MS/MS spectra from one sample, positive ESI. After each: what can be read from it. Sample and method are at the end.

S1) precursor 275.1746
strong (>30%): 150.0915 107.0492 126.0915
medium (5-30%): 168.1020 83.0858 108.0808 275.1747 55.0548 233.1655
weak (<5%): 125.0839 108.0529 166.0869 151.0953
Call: Tentative composition C16H23N2O2+. Estimated probability 0.73. It comes off at 4.3 min.
Fragment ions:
- 275.1747: C16H23N2O2+ (precursor)
- 233.1655: C14H21N2O+ loss of C2H2O
- 168.1020: C9H14NO2+
- 150.0915: C9H12NO+
- 126.0915: C7H12NO+
- 108.0808: C7H10N+
- 107.0492: C7H7O+
- 83.0858: C6H11+
- 55.0548: C4H7+

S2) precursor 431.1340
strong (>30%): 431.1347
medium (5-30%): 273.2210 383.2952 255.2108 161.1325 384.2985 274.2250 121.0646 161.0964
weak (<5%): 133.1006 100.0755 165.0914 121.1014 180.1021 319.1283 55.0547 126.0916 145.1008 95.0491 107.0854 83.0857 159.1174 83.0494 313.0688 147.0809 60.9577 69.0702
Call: Composition C20H25ClN2NaO5+; not identified further. Another ion of the same compound would help confirm this. It comes off at 4.3 min.

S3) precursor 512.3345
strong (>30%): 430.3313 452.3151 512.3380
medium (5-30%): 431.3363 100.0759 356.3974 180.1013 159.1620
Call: Ion C29H47NNaO5+, likely [M+Na]+ of C29H47NO5; structure open. Estimated probability 0.77. It comes off at 4.3 min.
Fragment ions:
- 512.3380: C29H47NNaO5+ (precursor)
- 452.3151: C27H43NNaO3+ loss of C2H4O2
- 180.1013: C10H14NO2+
- 100.0759: C5H10NO+
Structure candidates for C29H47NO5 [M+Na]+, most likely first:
- CC(=O)OC1CC(CO)CNC12OC1CC3C4CCC5CC(O)CCC5(C)C4CCC3(C)C1C2C (in silico): 0.09
- CC(=O)OC1CCC2(C)C(CCC3C2CCC2(C)C3CC3OC4(NCC(CO)CC4O)C(C)C32)C1 (in silico): 0.06
- something else: 0.85

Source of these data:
Species: Homo sapiens
Mass spectrometer: Q Exactive
Sample metadata: method: C18 RP-UHPLC Q Exactive positive; material: feces
Dataset: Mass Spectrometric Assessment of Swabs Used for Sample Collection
